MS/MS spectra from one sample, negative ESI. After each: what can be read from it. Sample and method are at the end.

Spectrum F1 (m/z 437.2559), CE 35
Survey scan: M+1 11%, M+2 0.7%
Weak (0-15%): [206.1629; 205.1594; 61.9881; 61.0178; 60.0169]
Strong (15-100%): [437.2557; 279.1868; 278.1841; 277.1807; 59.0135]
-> Not annotated. tR 589 s.

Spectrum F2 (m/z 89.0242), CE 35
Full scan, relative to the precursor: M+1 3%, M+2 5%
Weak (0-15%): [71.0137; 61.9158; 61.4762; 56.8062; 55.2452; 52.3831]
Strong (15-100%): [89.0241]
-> The ion is C3H5O3-. A better scan would help confirm this. tR 588 s.

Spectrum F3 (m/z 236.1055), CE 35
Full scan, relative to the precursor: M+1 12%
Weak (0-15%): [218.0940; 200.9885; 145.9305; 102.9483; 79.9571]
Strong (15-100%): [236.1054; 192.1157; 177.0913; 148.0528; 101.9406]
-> Neutral losses: H2O to 218.0940, CO2 to 192.1157. tR 578 s.

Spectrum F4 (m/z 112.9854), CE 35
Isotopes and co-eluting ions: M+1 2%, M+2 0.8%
Weak (0-15%): [84.9904 [CF3O- (CO lost)]]
Strong (15-100%): [68.9954 [CF3- (CO2 lost)]]
-> Best ion formula, uncertain: C2F3O2-. tR 578 s.
Chance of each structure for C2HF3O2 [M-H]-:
  Trifluoroacetic acid, O=C(O)C(F)(F)F: 49%
  other: 51%

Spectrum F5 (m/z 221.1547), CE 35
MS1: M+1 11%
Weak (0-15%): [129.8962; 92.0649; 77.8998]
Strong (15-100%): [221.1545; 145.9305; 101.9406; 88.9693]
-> Best ion formula, uncertain: C14H21O2-. May be an in-source fragment. Much of the strong signal is not assigned to this ion. tR 578 s.

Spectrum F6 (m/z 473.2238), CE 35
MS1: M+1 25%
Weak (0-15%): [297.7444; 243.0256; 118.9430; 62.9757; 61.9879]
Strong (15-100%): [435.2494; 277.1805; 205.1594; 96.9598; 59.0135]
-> Best ion formula, uncertain: C23H36ClN2O6-. The selected precursor is its M+2 isotope peak. tR 590 s.

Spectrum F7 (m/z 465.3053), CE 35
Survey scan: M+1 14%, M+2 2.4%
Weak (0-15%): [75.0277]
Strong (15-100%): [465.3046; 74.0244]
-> Likely glycocholic acid, CC(CCC(=O)NCC(=O)O)C1CCC2C3C(O)CC4CC(O)CCC4(C)C3CC(O)C12C or a close isomer (C26H43NO6, [M-H]-). Class: Steroids and steroid derivatives. The selected precursor is its M+1 isotope peak. tR 591 s.

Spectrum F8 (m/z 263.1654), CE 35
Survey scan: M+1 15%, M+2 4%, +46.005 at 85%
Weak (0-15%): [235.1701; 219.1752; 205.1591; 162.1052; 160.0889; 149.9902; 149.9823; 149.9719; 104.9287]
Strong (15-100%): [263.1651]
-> The ion is C16H23O3-. May be an in-source fragment. tR 585 s.

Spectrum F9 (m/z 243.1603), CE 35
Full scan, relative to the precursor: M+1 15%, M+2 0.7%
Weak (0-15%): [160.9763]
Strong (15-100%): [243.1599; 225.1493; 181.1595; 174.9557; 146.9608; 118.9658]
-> Likely Brassylic acid, O=C(O)CCCCCCCCCCCC(=O)O or a close isomer (C13H24O4, [M-H]-). tR 581 s.

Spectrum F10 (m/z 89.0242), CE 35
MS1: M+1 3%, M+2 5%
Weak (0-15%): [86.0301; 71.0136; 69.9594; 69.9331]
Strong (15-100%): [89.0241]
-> Best ion formula, uncertain: C3H5O3-. May be an in-source fragment. tR 583 s.

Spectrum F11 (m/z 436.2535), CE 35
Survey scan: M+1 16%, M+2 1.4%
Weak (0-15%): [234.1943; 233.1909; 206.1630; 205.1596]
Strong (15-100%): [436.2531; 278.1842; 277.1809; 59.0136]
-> Ion C23H35N2O6-, likely [M-H]- of C23H36N2O6; structure open. Class: Carboxylic acids and derivatives. The selected precursor is its M+1 isotope peak. tR 587 s.

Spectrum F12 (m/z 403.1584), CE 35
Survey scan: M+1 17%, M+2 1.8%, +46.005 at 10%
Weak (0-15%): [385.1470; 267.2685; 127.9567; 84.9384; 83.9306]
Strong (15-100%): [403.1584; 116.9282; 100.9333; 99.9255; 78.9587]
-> Probably not a sample metabolite as such: iron adduct ion, FeC18H34NO3Cl-. tR 592 s.

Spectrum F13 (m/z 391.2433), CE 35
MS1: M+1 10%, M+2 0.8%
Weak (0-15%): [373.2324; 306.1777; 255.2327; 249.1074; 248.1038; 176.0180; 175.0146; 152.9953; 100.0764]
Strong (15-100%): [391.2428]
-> Best ion formula, uncertain: C21H32N3O4-. The selected precursor is its M+1 isotope peak. tR 593 s.

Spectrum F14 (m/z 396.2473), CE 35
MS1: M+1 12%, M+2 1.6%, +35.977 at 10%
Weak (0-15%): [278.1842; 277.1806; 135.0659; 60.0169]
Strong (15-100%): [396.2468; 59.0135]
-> [M-H]- of C22H36O6; best candidate, uncertain: CC(C)(C)c1cc(CCC(=O)OCC(CO)(CO)CO)cc(C(C)(C)C)c1O. The selected precursor is its M+1 isotope peak. tR 584 s.

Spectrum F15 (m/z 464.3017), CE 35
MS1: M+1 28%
Weak (0-15%): [402.3011 [C25H40NO3- (CH2O3 lost)]]
Strong (15-100%): [464.3013 [C26H42NO6- (precursor)]; 74.0244 [C2H4NO2-]]
-> Likely glycocholic acid, CC(CCC(=O)NCC(=O)O)C1CCC2C3C(O)CC4CC(O)CCC4(C)C3CC(O)C12C or a close isomer (C26H43NO6, [M-H]-). tR 591 s.
Chance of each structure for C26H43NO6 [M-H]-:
  glycohyocholic acid, CC(CCC(=O)NCC(=O)O)C1CCC2C3C(O)C(O)C4CC(O)CCC4(C)C3CCC12C: 16%
  glycocholic acid, CC(CCC(=O)NCC(=O)O)C1CCC2C3C(O)CC4CC(O)CCC4(C)C3CC(O)C12C: 15%
  CC(CCC(=O)NCC(=O)O)C1CCC2C3(O)CCC4CC(O)CCC4(C)C3CC(O)C12C: 3%
  other: 66%

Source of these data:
Species: Homo sapiens
MS platform: Thermo Fusion Tribrid Orbitrap
Material: colon biopsy
Clinical group: non-IBD control
Treatment: none (non-IBD control)
Run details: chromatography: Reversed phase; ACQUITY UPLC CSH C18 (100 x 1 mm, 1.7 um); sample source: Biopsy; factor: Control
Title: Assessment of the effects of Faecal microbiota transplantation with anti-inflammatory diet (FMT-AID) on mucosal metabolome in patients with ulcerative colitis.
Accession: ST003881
